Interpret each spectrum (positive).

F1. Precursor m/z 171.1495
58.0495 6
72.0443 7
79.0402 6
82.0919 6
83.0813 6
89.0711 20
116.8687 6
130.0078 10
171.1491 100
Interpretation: Fragments: 89.0711 C3H9N2O+, 72.0443 C3H6NO+. C9H19N2O+; most likely C9H18N2O as [M+H]+. No structure assigned. Elutes at 2.2 min.

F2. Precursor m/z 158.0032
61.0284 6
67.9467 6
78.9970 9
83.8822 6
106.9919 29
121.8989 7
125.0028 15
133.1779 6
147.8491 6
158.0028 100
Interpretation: Unassigned. Elutes at 4.1 min.

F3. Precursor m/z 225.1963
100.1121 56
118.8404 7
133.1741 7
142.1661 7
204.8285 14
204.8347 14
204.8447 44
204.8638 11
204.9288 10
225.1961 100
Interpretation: Ion formula C13H25N2O+; adduct and structure open. This scan alone may not settle the call. Elutes at 6.7 min.

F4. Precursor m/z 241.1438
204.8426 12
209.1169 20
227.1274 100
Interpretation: Losses from the precursor: CH4O to 209.1169. Ranked ion formulas (unconfirmed): C13H21O4+ 0.54. The first would be C13H20O4 as [M+H]+. Assuming C13H21O4+: assigned ions: 227.1274 C12H19O4+, 209.1169 C12H17O3+. Elutes at 6.9 min.

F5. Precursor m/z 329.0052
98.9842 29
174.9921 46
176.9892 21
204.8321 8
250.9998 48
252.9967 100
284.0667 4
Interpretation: Ion formula C9H19Cl3O4P+; adduct and structure open. What was isolated is the M+2 isotope of that ion. Elutes at 8.6 min.

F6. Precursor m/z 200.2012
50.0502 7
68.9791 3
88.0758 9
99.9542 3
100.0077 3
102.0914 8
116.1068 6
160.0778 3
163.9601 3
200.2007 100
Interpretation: Fragment formulas: 102.0914 C5H12NO+, 88.0758 C4H10NO+. C12H26NO+; most likely C12H25NO as [M+H]+. No structure assigned. Elutes at 12.4 min.

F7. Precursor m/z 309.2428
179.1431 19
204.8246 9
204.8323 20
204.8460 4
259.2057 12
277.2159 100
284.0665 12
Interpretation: Losses from the precursor: CH4O to 277.2159. Ranked ion formulas (unconfirmed): C19H33O3+ 0.13. Elutes at 20.4 min.

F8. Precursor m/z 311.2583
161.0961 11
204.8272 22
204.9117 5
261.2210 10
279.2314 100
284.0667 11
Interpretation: Losses from the precursor: CH4O to 279.2314. Ranked ion formulas (unconfirmed): C19H35O3+ 0.22. Elutes at 22.3 min.

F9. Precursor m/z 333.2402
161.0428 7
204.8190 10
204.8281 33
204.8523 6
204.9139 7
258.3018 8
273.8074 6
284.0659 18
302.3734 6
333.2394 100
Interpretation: Ion formula C19H34NaO3+; adduct and structure open. This ion alone may not settle the call. Elutes at 23.1 min.

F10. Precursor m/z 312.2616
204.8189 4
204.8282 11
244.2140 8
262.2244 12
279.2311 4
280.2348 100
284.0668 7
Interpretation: Losses from the precursor: CH4O to 280.2348. Ion formula probably C19H35O3+. What was isolated is the M+1 isotope of that ion. Elutes at 23.1 min.

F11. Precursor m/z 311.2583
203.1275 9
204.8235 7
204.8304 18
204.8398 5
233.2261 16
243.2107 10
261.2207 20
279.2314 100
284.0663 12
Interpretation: Losses from the precursor: CH4O to 279.2314. C19H35O3+; most likely C19H34O3 as [M+H]+. No structure assigned. This scan alone may not settle the call. Elutes at 23.5 min.

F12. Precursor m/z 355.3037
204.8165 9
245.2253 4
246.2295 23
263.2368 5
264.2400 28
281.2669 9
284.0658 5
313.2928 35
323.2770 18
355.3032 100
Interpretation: Losses from the precursor: CH4O to 323.2770, C2H2O to 313.2928, C3H9NO2 to 264.2400. Ion formula C21H40NO3+; adduct and structure open. What was isolated is the M+1 isotope of that ion. Elutes at 25.7 min.

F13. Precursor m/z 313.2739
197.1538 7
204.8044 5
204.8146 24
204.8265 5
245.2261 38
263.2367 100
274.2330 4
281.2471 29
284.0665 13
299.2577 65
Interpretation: Losses from the precursor: CH4O to 281.2471. Fragment formulas: 299.2577 C18H35O3+, 263.2367 C18H31O+. [M+H]+ of C19H36O3; a weak lead is methyl 6-oxooctadecanoate, CCCCCCCCCCCCC(=O)CCCCC(=O)OC or something close to it. Likely class: Fatty Acyls. Elutes at 25.7 min.

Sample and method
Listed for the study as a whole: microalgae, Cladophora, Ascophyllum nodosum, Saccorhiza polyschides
Instrument: LTQ Orbitrap
Sample metadata: material: microalgal culture extract; strain: CCAP 909-3; extract: ethyl acetate
Dataset: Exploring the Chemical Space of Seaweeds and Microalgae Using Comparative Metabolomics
